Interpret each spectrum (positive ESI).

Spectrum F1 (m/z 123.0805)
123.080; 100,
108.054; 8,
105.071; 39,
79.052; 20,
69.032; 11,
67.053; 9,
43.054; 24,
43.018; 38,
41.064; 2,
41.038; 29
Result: Ion C8H11O+, likely [M+H]+ of C8H10O; structure open. A better scan would help confirm this. Eluted at 7.4 min.
Fragment ions: 123.080 C8H11O+ precursor; 43.054 C3H7+ (loss of C5H4O); 43.018 C2H3O+ (loss of C6H8); 41.038 C3H5+ (loss of C5H6O)
Ranked candidates for C8H10O [M+H]+: 2,5-dimethyloxepine, CC1=CC=C(C)OC=C1, p=12%; 7-methylcyclohepta-1,3,6-trien-1-ol, CC1=CCC=CC=C1O, p=6%; 1-methylbicyclo[3.2.0]hept-3-en-6-one, CC12CC=CC1C(=O)C2, p=3%; other, p=79%

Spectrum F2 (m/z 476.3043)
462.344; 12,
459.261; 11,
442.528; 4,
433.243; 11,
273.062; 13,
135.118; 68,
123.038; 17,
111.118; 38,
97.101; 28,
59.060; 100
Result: Best ion formula, uncertain: C20H46NO11+. A better scan would help confirm this. Eluted at 7.5 min.

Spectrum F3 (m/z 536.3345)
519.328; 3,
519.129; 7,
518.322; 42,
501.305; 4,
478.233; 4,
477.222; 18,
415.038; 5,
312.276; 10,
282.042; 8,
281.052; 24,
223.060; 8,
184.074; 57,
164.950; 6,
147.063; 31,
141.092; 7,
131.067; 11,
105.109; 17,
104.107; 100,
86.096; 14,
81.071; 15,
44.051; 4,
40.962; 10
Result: Ion C26H51NO8P+, likely [M+H]+ of C26H50NO8P; structure open. Likely class: Glycerophospholipids. Eluted at 7.8 min.
Fragment ions: 518.322 C26H49NO7P+ (loss of H2O); 223.060 C11H11O5+; 141.092 C8H13O2+; 104.107 C5H14NO+; 86.096 C5H12N+; 81.071 C6H9+

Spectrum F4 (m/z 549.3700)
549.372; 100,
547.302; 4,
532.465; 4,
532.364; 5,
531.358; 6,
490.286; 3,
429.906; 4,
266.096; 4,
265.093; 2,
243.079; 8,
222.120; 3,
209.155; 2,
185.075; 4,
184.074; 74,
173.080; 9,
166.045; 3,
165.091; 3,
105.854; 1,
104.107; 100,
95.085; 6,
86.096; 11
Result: Low-mass fragments fit 104.107 C5H14NO+, 95.085 C7H11+, 86.096 C5H12N+. Possible markers: 104.107 (choline). No formula scored well. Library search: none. Eluted at 7.9 min.

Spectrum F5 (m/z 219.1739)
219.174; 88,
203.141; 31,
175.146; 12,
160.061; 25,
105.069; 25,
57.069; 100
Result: Ion C15H23O+, likely [M+H]+ of C15H22O; structure open. Eluted at 7.9 min.
Fragment ions: 219.174 C15H23O+ precursor; 105.069 C8H9+; 57.069 C4H9+

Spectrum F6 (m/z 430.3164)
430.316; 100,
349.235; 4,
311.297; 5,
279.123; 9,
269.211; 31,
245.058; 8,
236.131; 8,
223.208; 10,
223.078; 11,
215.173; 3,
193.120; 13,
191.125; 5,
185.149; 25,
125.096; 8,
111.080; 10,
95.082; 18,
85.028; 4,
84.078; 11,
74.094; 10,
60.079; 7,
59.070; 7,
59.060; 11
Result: Best ion formula, uncertain: C23H44NO6+. Eluted at 8.2 min.

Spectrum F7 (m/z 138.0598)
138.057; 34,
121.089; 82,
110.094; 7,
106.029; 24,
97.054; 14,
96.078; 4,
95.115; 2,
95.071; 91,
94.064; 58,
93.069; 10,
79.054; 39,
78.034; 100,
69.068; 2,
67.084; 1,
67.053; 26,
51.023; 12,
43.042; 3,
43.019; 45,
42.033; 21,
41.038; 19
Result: No formula scored well. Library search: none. Eluted at 8.4 min.

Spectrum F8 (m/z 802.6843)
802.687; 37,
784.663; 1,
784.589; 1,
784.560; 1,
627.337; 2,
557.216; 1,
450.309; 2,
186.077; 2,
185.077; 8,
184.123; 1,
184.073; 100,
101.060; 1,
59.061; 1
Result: Likely the lipid SM 41:1;O2 (C46H93N2O6P, [M+H]+). The selected precursor is its M+1 isotope peak. Eluted at 8.5 min.

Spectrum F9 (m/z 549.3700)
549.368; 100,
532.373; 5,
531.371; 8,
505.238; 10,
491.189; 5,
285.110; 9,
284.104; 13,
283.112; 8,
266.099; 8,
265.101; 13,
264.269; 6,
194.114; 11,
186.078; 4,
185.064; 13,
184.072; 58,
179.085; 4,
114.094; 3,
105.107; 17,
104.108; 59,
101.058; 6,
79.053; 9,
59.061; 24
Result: Low-mass fragments fit 104.108 C5H14NO+, 59.061 C2H7N2+. Possible markers: 104.108 (choline). No formula scored well. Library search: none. Eluted at 8.6 min.

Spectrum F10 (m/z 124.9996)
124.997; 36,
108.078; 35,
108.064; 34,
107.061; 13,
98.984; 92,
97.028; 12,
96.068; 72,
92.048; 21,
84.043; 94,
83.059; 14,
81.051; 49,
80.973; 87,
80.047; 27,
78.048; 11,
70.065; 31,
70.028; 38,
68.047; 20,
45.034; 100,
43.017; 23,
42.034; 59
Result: Neutral losses: HPO3 to 45.034. Low-mass fragments fit 45.034 C2H5O+, 43.017 C2H3O+. No formula scored well. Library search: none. Eluted at 8.7 min.

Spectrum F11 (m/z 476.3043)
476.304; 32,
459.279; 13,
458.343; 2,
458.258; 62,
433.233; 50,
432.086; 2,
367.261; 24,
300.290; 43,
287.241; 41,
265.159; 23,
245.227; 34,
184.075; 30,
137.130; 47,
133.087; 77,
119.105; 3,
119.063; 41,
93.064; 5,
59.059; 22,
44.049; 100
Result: Neutral losses: NH3 to 459.279. Low-mass fragments fit 59.059 C2H7N2+, 44.049 C2H6N+. No formula scored well. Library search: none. Eluted at 8.9 min.

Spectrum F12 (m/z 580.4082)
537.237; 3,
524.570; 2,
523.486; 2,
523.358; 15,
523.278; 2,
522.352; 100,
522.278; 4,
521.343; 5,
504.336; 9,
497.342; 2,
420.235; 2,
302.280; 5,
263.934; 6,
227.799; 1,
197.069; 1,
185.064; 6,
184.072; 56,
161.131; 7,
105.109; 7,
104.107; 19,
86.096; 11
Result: Best ion formula, uncertain: C28H59N3O7P+. Eluted at 8.9 min.
Fragment ions: 522.352 C26H53NO7P+ (loss of C2H6N2); 302.280 C16H36N3O2+; 104.107 C5H14NO+; 86.096 C5H12N+

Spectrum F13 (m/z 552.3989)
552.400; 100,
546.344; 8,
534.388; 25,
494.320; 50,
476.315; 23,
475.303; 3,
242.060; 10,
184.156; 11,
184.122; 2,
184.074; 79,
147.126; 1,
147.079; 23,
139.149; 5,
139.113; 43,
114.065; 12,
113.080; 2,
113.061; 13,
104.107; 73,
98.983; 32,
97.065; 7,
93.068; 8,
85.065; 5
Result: Neutral losses: H2O to 534.388. Low-mass fragments fit 139.149 C10H19+, 139.113 C9H15O+, 114.065 C4H8N3O+, 104.107 C5H14NO+, 97.065 C6H9O+. Possible markers: 104.107 (choline). No formula scored well. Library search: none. Eluted at 9.0 min.

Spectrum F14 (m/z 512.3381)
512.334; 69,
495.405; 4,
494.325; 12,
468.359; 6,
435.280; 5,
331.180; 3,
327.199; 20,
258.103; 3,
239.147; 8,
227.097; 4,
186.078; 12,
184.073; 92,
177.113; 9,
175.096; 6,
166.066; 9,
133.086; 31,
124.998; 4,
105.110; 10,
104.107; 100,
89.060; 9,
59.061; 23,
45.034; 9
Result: Neutral losses: H2O to 494.325. Low-mass fragments fit 104.107 C5H14NO+, 89.060 C4H9O2+, 59.061 C2H7N2+, 45.034 C2H5O+. Possible markers: 104.107 (choline). No formula scored well. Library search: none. Eluted at 9.2 min.

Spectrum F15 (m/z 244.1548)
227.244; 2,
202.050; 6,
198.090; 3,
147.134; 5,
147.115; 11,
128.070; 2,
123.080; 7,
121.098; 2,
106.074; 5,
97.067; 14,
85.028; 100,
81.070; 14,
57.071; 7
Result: Best ion formula, uncertain: C12H22NO4+. Eluted at 9.3 min.
Fragment ions: 147.115 C11H15+ (loss of CH7NO4); 123.080 C8H11O+; 85.028 C4H5O2+; 81.070 C6H9+; 57.071 C4H9+

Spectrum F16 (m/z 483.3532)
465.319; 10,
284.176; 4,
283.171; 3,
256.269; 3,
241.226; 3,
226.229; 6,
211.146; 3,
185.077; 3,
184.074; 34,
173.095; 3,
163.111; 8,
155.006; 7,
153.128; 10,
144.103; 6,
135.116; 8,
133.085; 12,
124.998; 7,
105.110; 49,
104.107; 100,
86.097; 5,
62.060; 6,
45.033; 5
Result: Low-mass fragments fit 153.128 C10H17O+, 144.103 C7H14NO2+, 104.107 C5H14NO+, 86.097 C5H12N+, 62.060 C2H8NO+. Possible markers: 104.107 (choline). No formula scored well. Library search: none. Eluted at 9.3 min.

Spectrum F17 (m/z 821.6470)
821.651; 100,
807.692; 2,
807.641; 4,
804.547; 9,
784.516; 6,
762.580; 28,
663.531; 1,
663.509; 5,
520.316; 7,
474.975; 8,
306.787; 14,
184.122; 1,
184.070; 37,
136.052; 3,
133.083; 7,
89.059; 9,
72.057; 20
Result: The ion is C46H91N2NaO6P+. A better scan would help confirm this. Eluted at 9.4 min.

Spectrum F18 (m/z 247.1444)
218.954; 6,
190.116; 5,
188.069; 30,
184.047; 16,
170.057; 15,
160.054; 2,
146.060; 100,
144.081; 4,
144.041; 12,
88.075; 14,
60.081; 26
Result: The ion is C14H19N2O2+. Likely class: Carboxylic acids and derivatives. A better scan would help confirm this. Eluted at 9.4 min.
Fragment ions: 146.060 C9H8NO+; 144.081 C10H10N+; 88.075 C4H10NO+; 60.081 C3H10N+

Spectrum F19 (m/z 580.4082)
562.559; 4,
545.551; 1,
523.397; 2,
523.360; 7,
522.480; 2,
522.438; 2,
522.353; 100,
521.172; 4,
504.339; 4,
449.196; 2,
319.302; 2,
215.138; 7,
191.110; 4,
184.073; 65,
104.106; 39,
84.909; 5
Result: Best ion formula, uncertain: C28H59N3O7P+. Eluted at 9.5 min.
Fragment ions: 522.353 C26H53NO7P+ (loss of C2H6N2); 215.138 C10H19N2O3+; 104.106 C5H14NO+

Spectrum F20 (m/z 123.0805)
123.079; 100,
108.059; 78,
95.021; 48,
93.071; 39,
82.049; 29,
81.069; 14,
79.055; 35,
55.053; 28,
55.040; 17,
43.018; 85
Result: Ion C8H11O+, likely [M+H]+ of C8H10O; structure open. Eluted at 9.7 min.

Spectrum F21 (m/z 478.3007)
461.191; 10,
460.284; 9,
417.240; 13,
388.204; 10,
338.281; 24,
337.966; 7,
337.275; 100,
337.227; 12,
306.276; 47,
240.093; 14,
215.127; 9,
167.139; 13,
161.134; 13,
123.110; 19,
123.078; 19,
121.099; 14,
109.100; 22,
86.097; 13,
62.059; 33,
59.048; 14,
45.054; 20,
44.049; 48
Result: Low-mass fragments fit 86.097 C5H12N+, 62.059 C2H8NO+, 44.049 C2H6N+. No formula scored well. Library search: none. Eluted at 9.7 min.

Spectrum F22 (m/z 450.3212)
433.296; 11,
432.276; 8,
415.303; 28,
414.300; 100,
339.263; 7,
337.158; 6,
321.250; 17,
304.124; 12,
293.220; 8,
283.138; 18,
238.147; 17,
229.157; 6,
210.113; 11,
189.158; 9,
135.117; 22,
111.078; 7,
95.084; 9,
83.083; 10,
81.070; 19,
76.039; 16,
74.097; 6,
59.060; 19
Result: Ion C26H44NO5+, likely [M+H]+ of C26H43NO5; structure open. Likely class: Steroids and steroid derivatives. Eluted at 9.7 min.
Fragment ions: 433.296 C26H41O5+ (loss of NH3); 414.300 C26H40NO3+ (loss of 2 H2O); 229.157 C16H21O+; 210.113 C11H16NO3+; 135.117 C10H15+; 95.084 C7H11+; 81.070 C6H9+; 76.039 C2H6NO2+; 74.097 C4H12N+
Ranked candidates for C26H43NO5 [M+H]+: glycodeoxycholic acid, CC(CCC(=O)NCC(=O)O)C1CCC2C3CCC4CC(O)CCC4(C)C3CC(O)C12C, p=30%; Glycohyodeoxycholic acid, CC(CCC(=O)NCC(=O)O)C1CCC2C3CC(O)C4CC(O)CCC4(C)C3CCC12C, p=8%; CC(CCC(=O)NCC(=O)O)C1CCC2C3C(O)CC4C(O)CCCC4(C)C3CCC12C, p=4%; other, p=58%

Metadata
Source: Homo sapiens
Mass spectrometer: 6545 Q-TOF LC/MS
Dose: 10 uL injection
Project: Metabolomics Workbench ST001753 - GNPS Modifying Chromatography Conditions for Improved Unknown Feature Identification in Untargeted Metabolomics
Tags: GNPS
